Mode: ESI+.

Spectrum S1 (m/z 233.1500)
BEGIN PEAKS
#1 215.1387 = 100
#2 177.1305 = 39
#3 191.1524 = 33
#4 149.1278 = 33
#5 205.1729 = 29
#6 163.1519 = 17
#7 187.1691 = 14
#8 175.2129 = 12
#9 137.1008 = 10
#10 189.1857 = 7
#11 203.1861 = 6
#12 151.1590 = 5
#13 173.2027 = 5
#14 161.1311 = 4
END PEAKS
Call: The ion is C13H22NaO2+. Another ion of the same compound would help confirm this. Much of the strong signal is not assigned to this ion. tR 677 s.

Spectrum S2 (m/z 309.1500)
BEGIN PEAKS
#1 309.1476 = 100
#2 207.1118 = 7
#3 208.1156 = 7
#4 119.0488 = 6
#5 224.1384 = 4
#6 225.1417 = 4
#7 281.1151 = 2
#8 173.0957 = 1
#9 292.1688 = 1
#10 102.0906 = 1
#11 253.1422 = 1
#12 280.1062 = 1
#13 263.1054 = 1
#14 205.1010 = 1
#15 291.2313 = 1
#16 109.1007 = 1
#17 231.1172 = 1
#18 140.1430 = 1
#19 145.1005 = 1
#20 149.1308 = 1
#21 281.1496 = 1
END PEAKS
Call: By mass alone: 145.1005 C11H13+, 109.1007 C8H13+. tR 684 s.

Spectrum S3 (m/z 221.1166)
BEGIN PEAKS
#1 221.1163 = 100 <C13H17O3+ (precursor)>
#2 165.0542 = 24 <C9H9O3+ (C4H8 lost)>
#3 193.1218 = 23 <C12H17O2+ (CO lost)>
#4 137.0594 = 18 <C8H9O2+ (C5H8O lost)>
#5 193.0998 = 15
#6 143.0487 = 9 <C10H7O+ (C3H10O2 lost)>
#7 115.0541 = 9 <C9H7+>
#8 105.0333 = 7 <C7H5O+>
#9 175.1112 = 7 <C12H15O+ (CH2O2 lost)>
#10 203.0847 = 7
#11 119.0488 = 6 <C8H7O+>
#12 151.1113 = 6 <C10H15O+ (C3H2O2 lost)>
#13 118.9834 = 6
#14 99.0439 = 4 <C5H7O2+>
#15 203.1062 = 4 <C13H15O2+ (H2O lost)>
#16 151.0745 = 3 <C9H11O2+ (C4H6O lost)>
#17 125.0595 = 3 <C7H9O2+ (C6H8O lost)>
#18 147.0801 = 3 <C10H11O+ (C3H6O2 lost)>
#19 133.1009 = 3 <C10H13+ (C3H4O3 lost)>
#20 165.0908 = 3 <C10H13O2+ (C3H4O lost)>
#21 123.0802 = 3 <C8H11O+ (C5H6O2 lost)>
#22 135.0800 = 3 <C9H11O+ (C4H6O2 lost)>
END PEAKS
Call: C13H17O3+; most likely C13H16O3 as [M+H]+. No structure assigned. tR 695 s.
Structure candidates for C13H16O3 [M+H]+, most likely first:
8-methoxy-2,2-dimethyl-3,4-dihydrochromene-6-carbaldehyde, COc1cc(C=O)cc2c1OC(C)(C)CC2: 0.28
none of these: 0.72

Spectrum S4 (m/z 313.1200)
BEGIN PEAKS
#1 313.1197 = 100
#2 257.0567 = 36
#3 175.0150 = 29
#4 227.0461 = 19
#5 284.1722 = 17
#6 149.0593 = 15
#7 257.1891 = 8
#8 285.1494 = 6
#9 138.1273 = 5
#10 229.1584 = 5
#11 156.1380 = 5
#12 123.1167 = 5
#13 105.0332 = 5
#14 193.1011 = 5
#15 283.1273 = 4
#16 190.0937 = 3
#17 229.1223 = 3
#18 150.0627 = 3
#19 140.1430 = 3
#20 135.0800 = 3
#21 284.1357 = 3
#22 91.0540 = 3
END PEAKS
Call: Precursor loses C4H8 to 257.0567. By mass alone: 140.1430 C9H18N+, 138.1273 C9H16N+, 123.1167 C9H15+, 91.0540 C7H7+. tR 698 s.

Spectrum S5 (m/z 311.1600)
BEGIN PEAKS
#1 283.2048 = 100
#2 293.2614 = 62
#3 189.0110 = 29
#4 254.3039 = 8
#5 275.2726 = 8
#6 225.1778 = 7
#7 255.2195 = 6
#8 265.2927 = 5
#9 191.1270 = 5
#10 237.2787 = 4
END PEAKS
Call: Ion formula probably C18H24NaO3+. Another ion of the same compound would help confirm this. Much of the strong signal is not assigned to this ion. tR 700 s.

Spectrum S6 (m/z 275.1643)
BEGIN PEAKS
#1 229.1583 = 100 <C16H21O+ (CH2O2 lost)>
#2 105.0698 = 83 <C8H9+>
#3 257.1531 = 44 <C17H21O2+ (H2O lost)>
#4 169.0314 = 32
#5 123.0803 = 32 <C8H11O+>
#6 153.0908 = 29 <C9H13O2+>
#7 133.0758 = 29
#8 107.0855 = 21 <C8H11+>
#9 149.0594 = 21 <C9H9O2+>
#10 205.0855 = 17 <C12H13O3+ (C5H10 lost)>
#11 215.1427 = 15 <C15H19O+ (C2H4O2 lost)>
#12 135.0802 = 15 <C9H11O+>
#13 201.1269 = 14 <C14H17O+ (C3H6O2 lost)>
#14 247.1688 = 13 <C16H23O2+ (CO lost)>
#15 173.0957 = 12 <C12H13O+>
#16 187.1113 = 12 <C13H15O+ (C4H8O2 lost)>
#17 125.0958 = 11 <C8H13O+>
#18 109.1011 = 11 <C8H13+>
#19 219.1006 = 10 <C13H15O3+ (C4H8 lost)>
#20 111.0440 = 9 <C6H7O2+>
#21 159.0802 = 8 <C11H11O+>
#22 257.1898 = 6
END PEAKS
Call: C17H23O3+; most likely C17H22O3 as [M+H]+. No structure assigned. tR 700 s.

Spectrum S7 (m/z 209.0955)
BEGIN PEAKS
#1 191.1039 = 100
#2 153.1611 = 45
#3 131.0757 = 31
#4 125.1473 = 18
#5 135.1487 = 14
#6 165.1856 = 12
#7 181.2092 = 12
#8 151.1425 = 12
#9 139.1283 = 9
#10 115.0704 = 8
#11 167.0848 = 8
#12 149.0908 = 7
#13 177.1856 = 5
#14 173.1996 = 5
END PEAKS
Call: The ion is C15H13O+. A better scan would help confirm this. Much of the strong signal is not assigned to this ion. tR 704 s.

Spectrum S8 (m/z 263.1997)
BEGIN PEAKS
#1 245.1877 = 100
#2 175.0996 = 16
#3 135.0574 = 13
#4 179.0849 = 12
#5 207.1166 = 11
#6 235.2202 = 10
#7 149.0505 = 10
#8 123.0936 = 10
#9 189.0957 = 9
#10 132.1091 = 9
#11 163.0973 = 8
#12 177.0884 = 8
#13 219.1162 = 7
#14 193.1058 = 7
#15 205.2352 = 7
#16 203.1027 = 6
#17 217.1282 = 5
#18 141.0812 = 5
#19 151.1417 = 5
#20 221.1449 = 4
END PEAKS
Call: Ion formula probably C17H27O2+. tR 706 s.

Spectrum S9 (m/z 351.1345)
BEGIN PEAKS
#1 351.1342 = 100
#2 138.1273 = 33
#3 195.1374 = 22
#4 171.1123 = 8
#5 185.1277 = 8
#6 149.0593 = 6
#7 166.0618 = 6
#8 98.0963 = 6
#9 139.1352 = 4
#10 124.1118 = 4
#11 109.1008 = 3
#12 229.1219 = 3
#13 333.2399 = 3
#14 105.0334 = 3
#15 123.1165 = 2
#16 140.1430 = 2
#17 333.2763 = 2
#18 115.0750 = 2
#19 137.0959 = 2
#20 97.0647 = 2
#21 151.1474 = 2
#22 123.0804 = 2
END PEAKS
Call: By mass alone: 151.1474 C11H19+, 140.1430 C9H18N+, 138.1273 C9H16N+, 124.1118 C8H14N+, 123.1165 C9H15+, 109.1008 C8H13+, 98.0963 C6H12N+. Candidate ion formulas, none certain: C17H23N2O4S+, score 0.10. tR 718 s.

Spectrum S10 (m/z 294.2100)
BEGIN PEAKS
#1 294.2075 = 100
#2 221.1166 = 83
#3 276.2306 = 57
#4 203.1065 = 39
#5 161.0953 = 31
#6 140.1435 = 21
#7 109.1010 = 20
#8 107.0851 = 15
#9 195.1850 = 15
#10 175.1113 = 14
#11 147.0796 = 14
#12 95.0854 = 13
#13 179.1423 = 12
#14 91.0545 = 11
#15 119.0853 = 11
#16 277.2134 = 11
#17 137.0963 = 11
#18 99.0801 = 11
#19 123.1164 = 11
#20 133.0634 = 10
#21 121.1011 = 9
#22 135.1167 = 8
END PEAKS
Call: By mass alone: 91.0545 C7H7+. tR 722 s.

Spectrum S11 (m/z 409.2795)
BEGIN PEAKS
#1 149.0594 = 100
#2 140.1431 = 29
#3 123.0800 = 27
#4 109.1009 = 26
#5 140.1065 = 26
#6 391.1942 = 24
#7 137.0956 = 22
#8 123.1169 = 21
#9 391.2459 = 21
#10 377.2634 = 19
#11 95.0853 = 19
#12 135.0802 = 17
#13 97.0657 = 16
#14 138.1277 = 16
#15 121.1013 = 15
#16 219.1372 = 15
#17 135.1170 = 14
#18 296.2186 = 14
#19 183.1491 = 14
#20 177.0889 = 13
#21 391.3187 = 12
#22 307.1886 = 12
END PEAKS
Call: By mass alone: 140.1431 C9H18N+, 138.1277 C9H16N+, 135.1170 C10H15+, 123.1169 C9H15+, 121.1013 C9H13+, 109.1009 C8H13+, 97.0657 C6H9O+, 95.0853 C7H11+. Candidate ion formulas, none certain: C21H37N4O4+, score 0.15. tR 725 s.

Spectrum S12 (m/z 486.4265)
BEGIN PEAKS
#1 486.4263 = 100 <C28H52N7+ (precursor)>
#2 140.1429 = 67 <C9H18N+>
#3 374.3015 = 24 <C20H36N7+>
#4 347.2904 = 16 <C19H35N6+>
#5 373.3061 = 12 <C21H37N6+>
#6 100.1117 = 4 <C6H14N+>
#7 235.1661 = 4 <C11H19N6+>
#8 102.0911 = 3
END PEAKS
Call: Ion formula probably C28H52N7+. tR 727 s.
Structure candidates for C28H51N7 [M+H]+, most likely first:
CCCCCCCCN(c1nc(N2CCCC2)nc(N2CCCC2)n1)C1CC(C)(C)NC(C)(C)C1: 0.18
none of these: 0.82

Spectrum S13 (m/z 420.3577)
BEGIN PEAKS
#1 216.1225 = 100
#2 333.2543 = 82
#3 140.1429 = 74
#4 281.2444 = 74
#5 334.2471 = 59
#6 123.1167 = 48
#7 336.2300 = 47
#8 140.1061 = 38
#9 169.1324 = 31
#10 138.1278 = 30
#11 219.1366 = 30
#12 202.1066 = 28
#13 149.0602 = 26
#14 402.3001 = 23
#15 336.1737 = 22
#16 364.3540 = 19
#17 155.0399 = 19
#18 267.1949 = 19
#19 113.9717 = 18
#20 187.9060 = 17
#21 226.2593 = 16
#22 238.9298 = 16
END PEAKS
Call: By mass alone: 140.1429 C9H18N+, 138.1278 C9H16N+, 123.1167 C9H15+. tR 727 s.

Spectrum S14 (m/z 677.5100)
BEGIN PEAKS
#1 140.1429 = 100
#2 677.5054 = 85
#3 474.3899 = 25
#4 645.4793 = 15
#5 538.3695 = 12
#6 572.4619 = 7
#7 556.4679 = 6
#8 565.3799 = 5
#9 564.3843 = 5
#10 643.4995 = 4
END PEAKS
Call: Ion formula probably C37H74O8P+. A better scan would help confirm this. tR 731 s.

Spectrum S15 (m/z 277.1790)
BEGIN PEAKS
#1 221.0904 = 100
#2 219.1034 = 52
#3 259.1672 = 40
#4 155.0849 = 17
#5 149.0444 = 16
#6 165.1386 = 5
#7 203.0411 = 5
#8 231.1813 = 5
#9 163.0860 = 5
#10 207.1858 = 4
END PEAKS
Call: The ion is C17H25O3+. A better scan would help confirm this. Much of the strong signal is not assigned to this ion. tR 740 s.

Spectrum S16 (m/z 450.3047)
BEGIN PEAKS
#1 392.2528 = 100 <C21H34N3O4+ (C2H6N2 lost)>
#2 140.1429 = 85 <C9H18N+>
#3 308.1957 = 64 <C16H26N3O3+>
#4 366.2384 = 40 <C19H32N3O4+ (C4H8N2 lost)>
#5 374.2413 = 36 <C21H32N3O3+ (C2H8N2O lost)>
#6 348.2271 = 36 <C19H30N3O3+>
#7 141.1460 = 35
#8 260.9920 = 30
#9 337.2890 = 25
#10 432.2793 = 16
#11 394.0874 = 14
#12 306.1818 = 9
#13 123.1165 = 9 <C9H15+>
#14 261.9948 = 9
#15 138.0494 = 8
#16 149.0600 = 8 <C9H9O2+>
#17 140.1071 = 7 <C8H14NO+>
#18 293.2696 = 7 <C17H33N4+>
#19 393.0947 = 6
#20 414.2950 = 6
#21 422.3748 = 6
#22 210.1493 = 6 <C12H20NO2+>
END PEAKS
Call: Ion formula probably C23H40N5O4+. tR 740 s.

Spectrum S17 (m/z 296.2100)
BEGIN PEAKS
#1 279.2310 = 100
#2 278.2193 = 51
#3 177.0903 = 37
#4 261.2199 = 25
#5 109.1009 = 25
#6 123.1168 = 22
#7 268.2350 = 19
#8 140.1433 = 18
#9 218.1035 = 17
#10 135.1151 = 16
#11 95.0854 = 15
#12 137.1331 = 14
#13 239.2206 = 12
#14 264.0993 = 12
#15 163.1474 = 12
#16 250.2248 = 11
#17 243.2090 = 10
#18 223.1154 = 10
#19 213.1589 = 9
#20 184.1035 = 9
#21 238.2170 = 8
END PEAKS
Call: By mass alone: 163.1474 C12H19+, 140.1433 C9H18N+, 137.1331 C10H17+, 123.1168 C9H15+, 109.1009 C8H13+, 95.0854 C7H11+. tR 741 s.

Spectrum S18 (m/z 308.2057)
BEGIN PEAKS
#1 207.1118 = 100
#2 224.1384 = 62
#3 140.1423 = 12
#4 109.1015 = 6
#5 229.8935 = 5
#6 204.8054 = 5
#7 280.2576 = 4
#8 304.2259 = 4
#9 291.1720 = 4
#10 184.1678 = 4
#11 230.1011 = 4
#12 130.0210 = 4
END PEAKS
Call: By mass alone: 140.1423 C9H18N+, 109.1015 C8H13+. tR 745 s.

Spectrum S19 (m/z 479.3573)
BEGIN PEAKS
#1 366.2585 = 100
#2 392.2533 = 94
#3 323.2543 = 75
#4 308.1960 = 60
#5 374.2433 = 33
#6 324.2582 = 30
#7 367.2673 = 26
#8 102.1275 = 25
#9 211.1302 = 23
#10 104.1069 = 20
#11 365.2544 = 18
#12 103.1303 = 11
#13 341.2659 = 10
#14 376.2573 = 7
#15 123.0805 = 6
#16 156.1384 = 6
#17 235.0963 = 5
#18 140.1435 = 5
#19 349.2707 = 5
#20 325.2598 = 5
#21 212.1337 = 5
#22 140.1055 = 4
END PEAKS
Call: By mass alone: 156.1384 C9H18NO+, 123.0805 C8H11O+, 104.1069 C5H14NO+, 102.1275 C6H16N+. tR 745 s.

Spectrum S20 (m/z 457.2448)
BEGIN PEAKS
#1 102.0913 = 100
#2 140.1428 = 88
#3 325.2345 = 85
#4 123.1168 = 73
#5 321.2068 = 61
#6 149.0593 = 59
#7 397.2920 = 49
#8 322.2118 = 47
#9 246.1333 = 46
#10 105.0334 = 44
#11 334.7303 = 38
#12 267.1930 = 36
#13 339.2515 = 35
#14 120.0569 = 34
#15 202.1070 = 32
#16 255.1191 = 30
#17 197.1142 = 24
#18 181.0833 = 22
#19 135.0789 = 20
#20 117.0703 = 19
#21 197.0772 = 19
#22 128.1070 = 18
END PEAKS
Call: By mass alone: 140.1428 C9H18N+, 128.1070 C7H14NO+, 123.1168 C9H15+, 117.0703 C9H9+. tR 762 s.

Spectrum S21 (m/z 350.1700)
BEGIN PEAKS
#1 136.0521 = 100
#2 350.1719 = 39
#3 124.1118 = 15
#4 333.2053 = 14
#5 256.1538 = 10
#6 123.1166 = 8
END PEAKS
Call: By mass alone: 124.1118 C8H14N+, 123.1166 C9H15+. Candidate ion formulas, none certain: C17H24N3O5+, score 0.42. tR 763 s.

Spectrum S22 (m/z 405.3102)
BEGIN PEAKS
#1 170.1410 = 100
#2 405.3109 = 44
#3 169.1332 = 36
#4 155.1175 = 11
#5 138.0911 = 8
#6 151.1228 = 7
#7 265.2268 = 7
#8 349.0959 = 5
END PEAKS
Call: By mass alone: 151.1228 C9H15N2+. Candidate ion formulas, none certain: C24H41N2O3+, score 0.29. tR 764 s.

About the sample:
Sample origin: Homo sapiens
Mass spectrometer: LTQ Orbitrap Velos
Sample: treatment: mock infection; method: lipidomics LC-MS/MS positive mode, HSS T3 column, LTQ Orbitrap Velos; material: primary human airway epithelial cells; time: 48 h
Project: Primary human airway epithelial cells lipidome response to an icMERS coronavirus MHAE003
